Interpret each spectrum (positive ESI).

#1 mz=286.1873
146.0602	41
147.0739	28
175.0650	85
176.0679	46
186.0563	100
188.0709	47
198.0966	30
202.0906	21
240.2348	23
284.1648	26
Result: Reads as calcium adduct ion (CaC17H28N+). This scan alone may not settle the call. Confidence 0.68. Elutes at 6.8 min.

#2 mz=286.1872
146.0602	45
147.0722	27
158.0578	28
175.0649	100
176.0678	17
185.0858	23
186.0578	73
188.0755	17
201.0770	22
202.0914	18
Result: Reads as calcium adduct ion (CaC17H28N+). This scan alone may not settle the call. Confidence 0.68. Elutes at 6.8 min.

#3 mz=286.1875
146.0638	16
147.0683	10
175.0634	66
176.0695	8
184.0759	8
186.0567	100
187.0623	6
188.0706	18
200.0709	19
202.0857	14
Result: Reads as calcium adduct ion (CaC15H29NNa+). Confidence 0.79. Elutes at 7.0 min.

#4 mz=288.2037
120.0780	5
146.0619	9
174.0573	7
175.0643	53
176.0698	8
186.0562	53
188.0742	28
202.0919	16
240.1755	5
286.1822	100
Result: Reads as calcium adduct ion (CaC17H30N+). Confidence 0.56. Elutes at 6.9 min.

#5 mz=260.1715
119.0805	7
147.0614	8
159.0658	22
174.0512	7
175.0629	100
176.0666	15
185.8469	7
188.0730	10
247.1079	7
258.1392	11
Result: Reads as calcium adduct ion (CaC15H26N+). Confidence 0.68. Elutes at 7.2 min.

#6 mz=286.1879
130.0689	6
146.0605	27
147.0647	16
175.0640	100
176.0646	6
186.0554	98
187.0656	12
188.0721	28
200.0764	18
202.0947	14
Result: Reads as calcium adduct ion (CaC15H29NNa+). Confidence 0.79. Elutes at 7.0 min.

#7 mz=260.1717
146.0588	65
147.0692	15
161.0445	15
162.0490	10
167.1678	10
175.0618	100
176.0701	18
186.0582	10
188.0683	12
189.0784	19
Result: Reads as calcium adduct ion (CaC15H26N+). This scan alone may not settle the call. Confidence 0.71. Elutes at 6.9 min.

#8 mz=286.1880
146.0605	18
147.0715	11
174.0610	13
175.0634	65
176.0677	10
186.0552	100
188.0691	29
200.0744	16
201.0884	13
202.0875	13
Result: Reads as calcium adduct ion (CaC15H29NNa+). Confidence 0.79. Elutes at 6.9 min.

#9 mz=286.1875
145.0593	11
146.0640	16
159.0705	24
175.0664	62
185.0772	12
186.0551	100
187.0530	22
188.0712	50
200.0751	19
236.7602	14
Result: Reads as calcium adduct ion (CaC17H28N+). This scan alone may not settle the call. Confidence 0.64. Elutes at 6.9 min.

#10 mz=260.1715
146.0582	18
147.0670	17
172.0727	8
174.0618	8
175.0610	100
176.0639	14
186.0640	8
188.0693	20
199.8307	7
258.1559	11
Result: Reads as calcium adduct ion (CaC15H26N+). This scan alone may not settle the call. Confidence 0.73. Elutes at 7.2 min.

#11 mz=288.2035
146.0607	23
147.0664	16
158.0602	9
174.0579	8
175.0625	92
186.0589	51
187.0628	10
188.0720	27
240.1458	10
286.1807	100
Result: Reads as calcium adduct ion (CaC17H30N+). Confidence 0.56. Elutes at 6.8 min.

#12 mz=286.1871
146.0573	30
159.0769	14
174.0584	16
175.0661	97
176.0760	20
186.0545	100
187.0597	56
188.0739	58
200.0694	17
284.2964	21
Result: Reads as calcium adduct ion (CaC17H28N+). Confidence 0.81. Elutes at 6.8 min.

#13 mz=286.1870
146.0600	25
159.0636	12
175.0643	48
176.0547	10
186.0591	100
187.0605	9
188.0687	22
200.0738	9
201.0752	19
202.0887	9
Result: Reads as calcium adduct ion (CaC17H28N+). Confidence 0.81. Elutes at 6.9 min.

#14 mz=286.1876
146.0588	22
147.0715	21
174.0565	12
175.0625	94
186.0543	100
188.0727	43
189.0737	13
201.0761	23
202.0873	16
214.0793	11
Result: Reads as calcium adduct ion (CaC17H28N+). This scan alone may not settle the call. Confidence 0.52. Elutes at 7.1 min.

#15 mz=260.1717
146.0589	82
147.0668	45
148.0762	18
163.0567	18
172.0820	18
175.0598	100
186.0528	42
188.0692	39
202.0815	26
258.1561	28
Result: Reads as calcium adduct ion (CaC15H26N+). This scan alone may not settle the call. Confidence 0.65. Elutes at 6.9 min.

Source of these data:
Species: Pseudomonas aeruginosa
MS platform: microTOF LC
Extract: ethyl acetate/methanol
Genotype: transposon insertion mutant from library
Strain: PA14
Study: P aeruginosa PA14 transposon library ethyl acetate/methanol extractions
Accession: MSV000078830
